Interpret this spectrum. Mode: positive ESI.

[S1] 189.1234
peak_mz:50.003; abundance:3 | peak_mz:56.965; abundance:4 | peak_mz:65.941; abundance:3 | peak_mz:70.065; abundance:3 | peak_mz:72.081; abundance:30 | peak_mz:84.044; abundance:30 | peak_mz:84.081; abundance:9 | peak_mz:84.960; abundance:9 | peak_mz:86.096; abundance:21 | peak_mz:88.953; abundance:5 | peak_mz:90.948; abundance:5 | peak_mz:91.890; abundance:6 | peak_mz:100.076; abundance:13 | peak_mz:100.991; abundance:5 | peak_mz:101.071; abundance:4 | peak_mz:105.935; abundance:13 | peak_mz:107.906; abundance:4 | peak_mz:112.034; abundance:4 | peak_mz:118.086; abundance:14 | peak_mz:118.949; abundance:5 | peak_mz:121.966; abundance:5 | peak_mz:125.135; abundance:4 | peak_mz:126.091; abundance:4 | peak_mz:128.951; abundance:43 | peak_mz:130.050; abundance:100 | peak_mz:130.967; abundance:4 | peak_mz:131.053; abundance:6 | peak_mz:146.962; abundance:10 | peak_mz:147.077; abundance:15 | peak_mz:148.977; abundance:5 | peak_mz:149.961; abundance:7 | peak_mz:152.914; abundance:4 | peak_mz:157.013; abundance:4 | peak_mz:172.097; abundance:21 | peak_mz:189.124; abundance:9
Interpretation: Ion C8H17N2O3+, likely [M+H]+ of C8H16N2O3; structure open. tR 22 s.
Assigned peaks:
  m/z 72.081 C4H10N+
  m/z 84.044 C4H6NO+
  m/z 84.081 C5H10N+
  m/z 86.096 C5H12N+
  m/z 100.076 C5H10NO+ (loss of C3H7NO2)
  m/z 101.071 C4H9N2O+ (loss of C4H8O2)
  m/z 118.086 C5H12NO2+ (loss of C3H5NO)
  m/z 126.091 C7H12NO+ (loss of CH5NO2)
  m/z 130.050 C5H8NO3+ (loss of C3H9N)
  m/z 147.077 C5H11N2O3+ (loss of C3H6)
  m/z 172.097 C8H14NO3+ (loss of NH3)
  m/z 189.124 precursor

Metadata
Species: Mus sp.
Acquired on: Q Exactive
This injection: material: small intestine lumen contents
Dataset: Mice GI lumen contents
